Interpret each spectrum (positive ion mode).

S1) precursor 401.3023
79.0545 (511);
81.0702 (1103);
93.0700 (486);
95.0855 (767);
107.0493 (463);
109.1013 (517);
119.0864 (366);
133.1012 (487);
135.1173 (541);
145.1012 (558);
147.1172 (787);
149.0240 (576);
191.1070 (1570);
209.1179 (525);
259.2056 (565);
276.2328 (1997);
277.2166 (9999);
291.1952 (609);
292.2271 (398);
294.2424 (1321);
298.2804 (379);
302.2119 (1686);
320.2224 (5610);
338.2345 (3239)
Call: Fragments with one fitting formula: 147.1172 C11H15+, 145.1012 C11H13+, 135.1173 C10H15+, 109.1013 C8H13+, 95.0855 C7H11+, 81.0702 C6H9+, 79.0545 C6H7+. No confident formula. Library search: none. tR 4.1 min.

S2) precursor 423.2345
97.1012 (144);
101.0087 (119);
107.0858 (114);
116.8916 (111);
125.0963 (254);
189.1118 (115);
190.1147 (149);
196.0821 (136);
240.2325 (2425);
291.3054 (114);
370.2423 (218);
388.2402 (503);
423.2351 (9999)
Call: Fragments with one fitting formula: 125.0963 C8H13O+, 97.1012 C7H13+. No confident formula. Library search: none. tR 4.1 min.

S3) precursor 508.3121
83.0493 (575) "C5H7O+";
101.0598 (2788) "C5H9O2+";
104.1068 (177);
111.0442 (6132) "C6H7O2+";
129.0547 (6537) "C6H9O3+";
147.0654 (3110) "C6H11O4+";
183.1018 (1992) "C10H15O3+";
184.0737 (267);
201.1123 (9999) "C10H17O4+ from *C(=O)CCCCC(=O)OCCCCO";
219.1229 (166);
255.1600 (224);
273.1701 (223);
291.1798 (145);
311.1490 (419);
329.1599 (1841);
347.1697 (173);
383.2066 (113);
401.2175 (1148)
Call: [M+NH4]+ of C24H42O10, probably O=C(CCCCC(=O)OCCCCOC(=O)CCCCC(=O)OCCCCO)OCCCCO. Likely class: Carboxylic acids and derivatives. tR 4.1 min.
Ranked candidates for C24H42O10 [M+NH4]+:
O=C(CCCCC(=O)OCCCCOC(=O)CCCCC(=O)OCCCCO)OCCCCO: 0.78
none of these: 0.22

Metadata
Organism: Mus musculus
Acquired on: Q Exactive
Run details: material: feces
Data set: IHCair BSH mouse fecal QE
